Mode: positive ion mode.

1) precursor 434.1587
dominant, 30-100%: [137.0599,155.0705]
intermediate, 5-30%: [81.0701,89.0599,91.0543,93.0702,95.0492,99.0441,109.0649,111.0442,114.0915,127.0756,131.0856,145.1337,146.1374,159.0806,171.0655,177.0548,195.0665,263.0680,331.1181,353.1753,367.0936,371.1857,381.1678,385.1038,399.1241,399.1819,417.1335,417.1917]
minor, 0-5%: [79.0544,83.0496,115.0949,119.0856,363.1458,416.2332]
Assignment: C19H29ClNO8+; most likely C19H25ClO8 as [M+NH4]+. No structure assigned. (p = 0.88). It comes off at 412 s.
Peaks: 263.0680: C11H16ClO5+ loss of C8H13NO3; 177.0548: C10H9O3+; 171.0655: C8H11O4+; 159.0806: C11H11O+; 155.0705: C8H11O3+; 137.0599: C8H9O2+; 131.0856: C10H11+; 127.0756: C7H11O2+; 119.0856: C9H11+; 111.0442: C6H7O2+; 109.0649: C7H9O+; 99.0441: C5H7O2+; 95.0492: C6H7O+; 93.0702: C7H9+; 91.0543: C7H7+; 89.0599: C4H9O2+; 83.0496: C5H7O+; 81.0701: C6H9+; 79.0544: C6H7+

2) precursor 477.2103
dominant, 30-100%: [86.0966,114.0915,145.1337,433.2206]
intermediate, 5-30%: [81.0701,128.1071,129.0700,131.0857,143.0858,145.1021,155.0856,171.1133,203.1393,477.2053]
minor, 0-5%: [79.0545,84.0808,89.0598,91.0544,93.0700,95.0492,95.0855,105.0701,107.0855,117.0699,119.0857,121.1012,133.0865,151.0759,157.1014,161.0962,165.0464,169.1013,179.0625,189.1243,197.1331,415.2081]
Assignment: Losses from the precursor: CO2 to 433.2206. By mass alone: 171.1133 C8H15N2O2+, 155.0856 C12H11+, 145.1337 C7H17N2O+, 143.0858 C11H11+, 131.0857 C10H11+, 129.0700 C10H9+, 128.1071 C7H14NO+, 114.0915 C6H12NO+, 86.0966 C5H12N+, 81.0701 C6H9+. Often a marker: 86.0966 (leucine or isoleucine immonium); isomers are possible. It comes off at 413 s.

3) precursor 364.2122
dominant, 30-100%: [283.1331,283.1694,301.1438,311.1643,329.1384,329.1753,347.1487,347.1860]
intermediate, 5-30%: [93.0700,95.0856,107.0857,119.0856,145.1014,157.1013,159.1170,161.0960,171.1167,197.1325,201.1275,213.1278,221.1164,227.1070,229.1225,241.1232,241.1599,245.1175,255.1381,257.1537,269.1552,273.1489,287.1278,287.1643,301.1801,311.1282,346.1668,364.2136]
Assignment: C20H30NO5+; most likely C20H26O5 as [M+NH4]+. No structure assigned. (p = 0.96). It comes off at 401 s.
Peaks: 364.2136: C20H30NO5+ precursor; 347.1860: C20H27O5+ loss of NH3; 329.1753: C20H25O4+ loss of H2O + NH3; 311.1643: C20H23O3+ loss of 2 H2O + NH3; 301.1801: C19H25O3+ loss of CH5NO2; 301.1438: C18H21O4+ loss of C2H9NO; 287.1643: C18H23O3+ loss of C2H7NO2; 287.1278: C17H19O4+ loss of C3H11NO; 283.1694: C19H23O2+ loss of CH7NO3; 283.1331: C18H19O3+ loss of C2H11NO2; 273.1489: C17H21O3+ loss of C3H9NO2; 257.1537: C17H21O2+ loss of C3H9NO3; 255.1381: C17H19O2+ loss of C3H11NO3; 245.1175: C15H17O3+ loss of C5H13NO2; 241.1599: C17H21O+ loss of C3H9NO4; 229.1225: C15H17O2+ loss of C5H13NO3; 213.1278: C15H17O+ loss of C5H13NO4; 201.1275: C14H17O+ loss of C6H13NO4; 197.1325: C15H17+ loss of C5H13NO5; 171.1167: C13H15+ loss of C7H15NO5; 161.0960: C11H13O+; 159.1170: C12H15+; 157.1013: C12H13+; 119.0856: C9H11+; 107.0857: C8H11+; 95.0856: C7H11+; 93.0700: C7H9+

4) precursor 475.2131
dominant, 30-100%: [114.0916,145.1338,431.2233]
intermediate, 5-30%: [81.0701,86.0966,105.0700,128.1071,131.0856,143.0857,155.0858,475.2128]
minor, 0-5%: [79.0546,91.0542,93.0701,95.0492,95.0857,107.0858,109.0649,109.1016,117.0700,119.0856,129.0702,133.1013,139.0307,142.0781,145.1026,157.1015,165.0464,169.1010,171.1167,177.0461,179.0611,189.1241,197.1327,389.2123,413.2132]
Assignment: Losses from the precursor: CO2 to 431.2233. By mass alone: 155.0858 C12H11+, 145.1338 C7H17N2O+, 143.0857 C11H11+, 131.0856 C10H11+, 128.1071 C7H14NO+, 114.0916 C6H12NO+, 105.0700 C8H9+, 86.0966 C5H12N+, 81.0701 C6H9+. Often a marker: 86.0966 (leucine or isoleucine immonium); isomers are possible. Candidate ion formulas, none certain: C17H35N2O13+ (score 0.31, explains 94%). It comes off at 413 s.

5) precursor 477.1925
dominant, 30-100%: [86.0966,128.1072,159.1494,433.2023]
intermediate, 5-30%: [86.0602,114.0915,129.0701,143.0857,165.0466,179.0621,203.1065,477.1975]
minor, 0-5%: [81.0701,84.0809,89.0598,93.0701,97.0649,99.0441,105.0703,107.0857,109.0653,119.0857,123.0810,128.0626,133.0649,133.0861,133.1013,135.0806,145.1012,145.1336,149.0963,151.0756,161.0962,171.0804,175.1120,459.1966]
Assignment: Losses from the precursor: CO2 to 433.2023. By mass alone: 159.1494 C8H19N2O+, 143.0857 C11H11+, 129.0701 C10H9+, 128.1072 C7H14NO+, 114.0915 C6H12NO+, 86.0966 C5H12N+, 86.0602 C4H8NO+. Often a marker: 86.0966 (leucine or isoleucine immonium); isomers are possible. Candidate ion formulas, none certain: C29H25N4O3+ (score 0.28, explains 89%). It comes off at 406 s.

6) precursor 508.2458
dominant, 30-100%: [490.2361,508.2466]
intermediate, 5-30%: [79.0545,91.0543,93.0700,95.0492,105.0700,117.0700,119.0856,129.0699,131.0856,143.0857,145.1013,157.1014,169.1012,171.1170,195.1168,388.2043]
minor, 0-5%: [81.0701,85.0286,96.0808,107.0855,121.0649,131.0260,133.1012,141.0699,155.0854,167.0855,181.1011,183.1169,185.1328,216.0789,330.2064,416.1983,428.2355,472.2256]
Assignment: Losses from the precursor: H2O to 490.2361. Candidate ion formulas, none certain: C26H39NO7P+ (score 0.76, explains 100%); C31H35NNaO4+ (score 0.11, explains 100%). Top candidate: [M+H]+ of C26H38NO7P. Assuming C26H39NO7P+: main product ions: 490.2361 C26H37NO6P+, 472.2256 C26H35NO5P+, 388.2043 C22H31NO3P+, 195.1168 C15H15+, 181.1011 C14H13+, 171.1170 C13H15+, 169.1012 C13H13+, 167.0855 C13H11+, 157.1014 C12H13+, 155.0854 C12H11+, 143.0857 C11H11+, 133.1012 C10H13+, 131.0856 C10H11+, 129.0699 C10H9+, 119.0856 C9H11+, 117.0700 C9H9+, 105.0700 C8H9+, 95.0492 C6H7O+, 93.0700 C7H9+, 91.0543 C7H7+, 79.0545 C6H7+. It comes off at 406 s.

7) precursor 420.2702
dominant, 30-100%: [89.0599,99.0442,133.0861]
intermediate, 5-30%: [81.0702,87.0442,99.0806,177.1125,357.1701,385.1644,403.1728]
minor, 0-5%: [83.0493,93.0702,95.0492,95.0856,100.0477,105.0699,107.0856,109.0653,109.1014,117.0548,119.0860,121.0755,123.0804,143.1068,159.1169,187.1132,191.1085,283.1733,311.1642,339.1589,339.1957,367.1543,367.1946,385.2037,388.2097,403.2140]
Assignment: By mass alone: 133.0861 C6H13O3+, 99.0806 C6H11O+, 99.0442 C5H7O2+, 89.0599 C4H9O2+, 87.0442 C4H7O2+, 81.0702 C6H9+. Often a marker: 133.0861 (polyethylene glycol unit), 89.0599 (polyethylene glycol unit); isomers are possible. It comes off at 414 s.

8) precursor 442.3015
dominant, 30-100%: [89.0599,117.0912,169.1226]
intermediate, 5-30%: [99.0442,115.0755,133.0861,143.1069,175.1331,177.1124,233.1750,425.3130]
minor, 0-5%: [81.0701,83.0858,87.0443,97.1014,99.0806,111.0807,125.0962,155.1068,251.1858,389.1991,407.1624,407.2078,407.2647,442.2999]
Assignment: C20H44NO9+; most likely C20H40O9 as [M+NH4]+. No structure assigned. (p = 0.90). It comes off at 416 s.
Peaks: 442.2999: C20H44NO9+ precursor; 233.1750: C12H25O4+; 177.1124: C8H17O4+; 175.1331: C9H19O3+; 169.1226: C10H17O2+; 143.1069: C8H15O2+; 133.0861: C6H13O3+; 117.0912: C6H13O2+; 115.0755: C6H11O2+; 99.0442: C5H7O2+; 89.0599: C4H9O2+; 87.0443: C4H7O2+

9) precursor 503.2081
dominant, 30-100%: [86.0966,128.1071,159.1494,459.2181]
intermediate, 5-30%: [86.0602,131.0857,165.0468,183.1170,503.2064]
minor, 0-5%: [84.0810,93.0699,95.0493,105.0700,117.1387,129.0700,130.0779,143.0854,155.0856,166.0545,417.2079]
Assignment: Losses from the precursor: CO2 to 459.2181. By mass alone: 159.1494 C8H19N2O+, 131.0857 C10H11+, 128.1071 C7H14NO+, 86.0966 C5H12N+, 86.0602 C4H8NO+. Candidate ion formulas, none certain: C31H27N4O3+ (score 0.44, explains 92%). It comes off at 416 s.

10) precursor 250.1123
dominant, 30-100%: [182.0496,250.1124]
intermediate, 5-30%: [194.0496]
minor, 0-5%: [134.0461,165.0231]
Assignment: Tentatively N-(3-methylbut-2-enyl)-2-methylsulfanyl-7H-purin-6-amine, CSc1nc(NCC=C(C)C)c2[nH]cnc2n1 (C11H15N5S, [M+H]+). (p = 0.61). It comes off at 417 s.
Possible structures for C11H15N5S [M+H]+ (probability): N-(3-methylbut-2-enyl)-2-methylsulfanyl-7H-purin-6-amine, CSc1nc(NCC=C(C)C)c2[nH]cnc2n1 0.61; none of these 0.39
Peaks: 250.1124: C11H16N5S+ precursor; 194.0496: C7H8N5S+ loss of C4H8; 182.0496: C6H8N5S+ loss of C5H8; 134.0461: C5H4N5+ loss of C6H12S

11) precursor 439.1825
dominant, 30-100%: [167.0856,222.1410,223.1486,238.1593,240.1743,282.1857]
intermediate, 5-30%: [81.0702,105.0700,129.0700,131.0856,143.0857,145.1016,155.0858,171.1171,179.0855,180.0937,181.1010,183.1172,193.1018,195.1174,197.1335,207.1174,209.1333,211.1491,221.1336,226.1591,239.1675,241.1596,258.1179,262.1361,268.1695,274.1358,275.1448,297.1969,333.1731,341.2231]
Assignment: Reads as calcium adduct ion (CaC13H34N3O9Na+). (p = 0.54). It comes off at 416 s.

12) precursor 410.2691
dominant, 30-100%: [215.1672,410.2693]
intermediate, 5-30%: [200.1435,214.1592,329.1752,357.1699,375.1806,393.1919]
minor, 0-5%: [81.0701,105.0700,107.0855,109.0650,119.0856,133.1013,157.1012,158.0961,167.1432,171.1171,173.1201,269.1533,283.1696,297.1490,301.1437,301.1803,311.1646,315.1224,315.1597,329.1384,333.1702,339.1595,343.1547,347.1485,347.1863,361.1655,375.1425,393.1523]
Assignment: Tentatively COC(=O)C=C1CCC2C3CC=C4C=C(N5CCCC5)CCC4(C)C3C(=O)CC12C or a related isomer (C26H35NO3, [M+H]+). (p = 0.50). It comes off at 409 s.
Possible structures for C26H35NO3 [M+H]+ (probability): COC(=O)C=C1CCC2C3CC=C4C=C(N5CCCC5)CCC4(C)C3C(=O)CC12C 0.16; none of these 0.84
Peaks: 410.2693: C26H36NO3+ precursor; 311.1646: C20H23O3+ loss of C6H13N; 215.1672: C15H21N+•; 214.1592: C15H20N+ loss of C11H16O3; 200.1435: C14H18N+; 167.1432: C11H19O+; 133.1013: C10H13+

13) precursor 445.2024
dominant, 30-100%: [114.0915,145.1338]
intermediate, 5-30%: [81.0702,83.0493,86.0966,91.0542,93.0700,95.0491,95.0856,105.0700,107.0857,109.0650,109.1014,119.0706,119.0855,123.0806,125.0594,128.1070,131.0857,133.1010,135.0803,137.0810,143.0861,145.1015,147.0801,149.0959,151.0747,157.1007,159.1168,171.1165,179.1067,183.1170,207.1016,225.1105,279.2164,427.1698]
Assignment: By mass alone: 159.1168 C12H15+, 149.0959 C10H13O+, 145.1338 C7H17N2O+, 143.0861 C11H11+, 137.0810 C5H13O4+, 135.0803 C9H11O+, 133.1010 C10H13+, 131.0857 C10H11+, 128.1070 C7H14NO+, 125.0594 C7H9O2+, 123.0806 C8H11O+, 119.0855 C9H11+, 119.0706 C5H11O3+, 114.0915 C6H12NO+, 109.1014 C8H13+, 109.0650 C7H9O+, 107.0857 C8H11+, 105.0700 C8H9+, 95.0856 C7H11+, 95.0491 C6H7O+, 93.0700 C7H9+, 91.0542 C7H7+, 86.0966 C5H12N+, 83.0493 C5H7O+, 81.0702 C6H9+. Often a marker: 91.0542 (benzyl or tropylium), 86.0966 (leucine or isoleucine immonium); isomers are possible. Candidate ion formulas, none certain: C16H33N2O12+ (score 0.11, explains 96%). It comes off at 412 s.

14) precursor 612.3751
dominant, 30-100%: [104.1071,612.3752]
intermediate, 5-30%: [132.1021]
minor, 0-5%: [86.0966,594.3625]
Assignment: Ion formula probably C32H54NO10+. This spectrum alone may not be enough to confirm it. (p = 0.70). It comes off at 400 s.

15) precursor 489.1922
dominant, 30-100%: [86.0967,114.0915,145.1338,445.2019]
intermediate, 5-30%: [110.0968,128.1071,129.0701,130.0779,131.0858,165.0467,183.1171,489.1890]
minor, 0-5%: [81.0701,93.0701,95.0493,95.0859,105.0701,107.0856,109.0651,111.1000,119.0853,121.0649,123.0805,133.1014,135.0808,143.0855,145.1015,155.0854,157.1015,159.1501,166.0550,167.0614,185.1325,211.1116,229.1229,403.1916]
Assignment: Losses from the precursor: CO2 to 445.2019. By mass alone: 145.1338 C7H17N2O+, 131.0858 C10H11+, 129.0701 C10H9+, 128.1071 C7H14NO+, 114.0915 C6H12NO+, 110.0968 C7H12N+, 86.0967 C5H12N+. Often a marker: 86.0967 (leucine or isoleucine immonium); isomers are possible. It comes off at 408 s.

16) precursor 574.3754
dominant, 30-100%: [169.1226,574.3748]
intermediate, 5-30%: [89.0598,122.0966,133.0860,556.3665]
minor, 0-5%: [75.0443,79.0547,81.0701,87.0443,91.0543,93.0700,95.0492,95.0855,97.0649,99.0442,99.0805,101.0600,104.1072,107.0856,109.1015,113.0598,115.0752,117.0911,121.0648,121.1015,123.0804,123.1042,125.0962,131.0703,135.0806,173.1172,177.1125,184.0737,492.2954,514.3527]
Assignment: Ion formula probably C33H52NO7+. This scan alone may not settle the call. (p = 0.76). It comes off at 408 s.
Peaks: 574.3748: C33H52NO7+ precursor; 169.1226: C10H17O2+; 122.0966: C8H12N+; 117.0911: C6H13O2+; 115.0752: C6H11O2+; 107.0856: C8H11+; 104.1072: C5H14NO+; 101.0600: C5H9O2+; 99.0442: C5H7O2+; 97.0649: C6H9O+; 95.0492: C6H7O+; 93.0700: C7H9+; 87.0443: C4H7O2+

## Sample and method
Source given for the study: Ocean Environmental Samples
Instrument: Q Exactive
Method: Q Exactive
Dataset: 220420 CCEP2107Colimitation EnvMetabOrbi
Tags: Ocean
MassIVE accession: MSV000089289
